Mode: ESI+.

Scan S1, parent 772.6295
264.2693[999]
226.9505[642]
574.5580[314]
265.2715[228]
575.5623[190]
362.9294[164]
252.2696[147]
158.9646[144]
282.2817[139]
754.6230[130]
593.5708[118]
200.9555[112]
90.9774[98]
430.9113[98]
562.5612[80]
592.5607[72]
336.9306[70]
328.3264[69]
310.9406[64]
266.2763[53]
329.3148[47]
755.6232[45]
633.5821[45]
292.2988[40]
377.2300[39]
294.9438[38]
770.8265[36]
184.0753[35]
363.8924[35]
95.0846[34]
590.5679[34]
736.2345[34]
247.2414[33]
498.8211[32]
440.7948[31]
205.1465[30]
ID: Probably HexCer 38:1;O3, C44H85NO9, as [M+H]+. A better scan would help confirm this. Estimated probability 0.77. RT 7.0 min.
Annotated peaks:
754.6230 = C44H84NO8+ (loss of H2O)
633.5821 = C41H77O4+
574.5580 = C38H72NO2+
264.2693 = C18H34N+
252.2696 = C17H34N+

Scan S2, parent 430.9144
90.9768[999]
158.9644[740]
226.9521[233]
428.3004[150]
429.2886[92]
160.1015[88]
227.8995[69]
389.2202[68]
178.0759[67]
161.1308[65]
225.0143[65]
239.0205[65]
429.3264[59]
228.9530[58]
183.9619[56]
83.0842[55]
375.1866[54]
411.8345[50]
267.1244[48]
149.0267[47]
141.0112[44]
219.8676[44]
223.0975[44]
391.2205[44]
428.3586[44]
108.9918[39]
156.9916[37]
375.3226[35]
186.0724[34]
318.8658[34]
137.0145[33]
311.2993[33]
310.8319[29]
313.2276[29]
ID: Probably not a sample metabolite as such: salt cluster ion, C6H6O12Na7+. Estimated probability 0.84. RT 7.0 min.

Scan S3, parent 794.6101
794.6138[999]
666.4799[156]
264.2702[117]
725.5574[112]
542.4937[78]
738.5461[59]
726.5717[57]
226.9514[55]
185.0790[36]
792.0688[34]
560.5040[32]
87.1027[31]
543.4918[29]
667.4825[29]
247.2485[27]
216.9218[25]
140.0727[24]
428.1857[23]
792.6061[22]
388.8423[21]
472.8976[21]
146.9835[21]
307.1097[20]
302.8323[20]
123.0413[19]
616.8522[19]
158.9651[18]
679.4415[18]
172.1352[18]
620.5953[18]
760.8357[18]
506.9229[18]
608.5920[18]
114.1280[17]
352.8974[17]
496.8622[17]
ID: Mass differences fit C4H8 to 738.5461. Low-mass fragments fit 114.1280 C7H16N+. Formula: undetermined. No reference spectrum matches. RT 7.0 min.

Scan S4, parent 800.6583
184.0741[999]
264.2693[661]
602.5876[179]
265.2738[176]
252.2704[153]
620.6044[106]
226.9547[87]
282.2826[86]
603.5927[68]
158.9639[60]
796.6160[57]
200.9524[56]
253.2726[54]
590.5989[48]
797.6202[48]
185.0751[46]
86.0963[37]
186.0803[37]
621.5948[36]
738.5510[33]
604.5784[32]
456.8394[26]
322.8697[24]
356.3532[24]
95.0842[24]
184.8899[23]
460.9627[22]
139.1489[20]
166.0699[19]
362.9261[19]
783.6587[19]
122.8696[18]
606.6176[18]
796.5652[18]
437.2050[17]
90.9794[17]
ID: Formula: undetermined. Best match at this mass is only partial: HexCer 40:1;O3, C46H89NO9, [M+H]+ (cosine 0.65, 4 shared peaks). RT 7.0 min.

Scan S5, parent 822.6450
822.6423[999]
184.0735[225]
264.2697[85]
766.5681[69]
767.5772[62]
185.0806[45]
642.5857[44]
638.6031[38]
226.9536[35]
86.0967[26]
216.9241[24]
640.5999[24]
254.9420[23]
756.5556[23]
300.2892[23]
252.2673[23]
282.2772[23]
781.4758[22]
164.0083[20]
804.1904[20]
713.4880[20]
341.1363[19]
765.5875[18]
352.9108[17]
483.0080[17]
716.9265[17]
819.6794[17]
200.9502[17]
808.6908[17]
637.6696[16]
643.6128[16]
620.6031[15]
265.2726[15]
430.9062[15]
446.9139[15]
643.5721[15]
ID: Mass differences fit C6H12O6 to 642.5857. Low-mass fragments fit 86.0967 C5H12N+. Formula: undetermined. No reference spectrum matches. RT 7.0 min.

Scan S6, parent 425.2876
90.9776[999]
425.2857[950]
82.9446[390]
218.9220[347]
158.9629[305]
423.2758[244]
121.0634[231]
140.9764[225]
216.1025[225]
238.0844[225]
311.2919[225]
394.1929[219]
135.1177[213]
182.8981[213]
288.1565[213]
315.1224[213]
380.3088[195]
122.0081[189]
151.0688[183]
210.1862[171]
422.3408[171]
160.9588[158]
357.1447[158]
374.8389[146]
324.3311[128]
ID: Tentative composition C22H42NaO6+. A better scan would help confirm this. Some main peaks are unassigned, so the spectrum may be mixed. RT 7.0 min.

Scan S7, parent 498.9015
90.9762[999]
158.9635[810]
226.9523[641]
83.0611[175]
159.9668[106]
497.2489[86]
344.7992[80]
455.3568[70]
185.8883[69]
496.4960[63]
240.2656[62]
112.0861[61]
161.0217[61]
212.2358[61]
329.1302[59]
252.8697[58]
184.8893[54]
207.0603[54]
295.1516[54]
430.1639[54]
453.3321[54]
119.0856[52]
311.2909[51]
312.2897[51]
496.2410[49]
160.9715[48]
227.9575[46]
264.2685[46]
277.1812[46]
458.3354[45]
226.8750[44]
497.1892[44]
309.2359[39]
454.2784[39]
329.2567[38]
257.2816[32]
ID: Likely inorganic or metal-containing ion. Estimated probability 0.80. RT 7.0 min.

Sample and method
Organism: Prevotella amnii
MS platform: maXis
Sample: medium: fecal culture medium with bile salts; strain: Prevotella amnii CRIS 21A_A; time: 72 h anaerobic incubation; material: bacterial culture; method: polar C18 reverse phase, positive ESI, maXis Q-ToF; extract: methanol
Data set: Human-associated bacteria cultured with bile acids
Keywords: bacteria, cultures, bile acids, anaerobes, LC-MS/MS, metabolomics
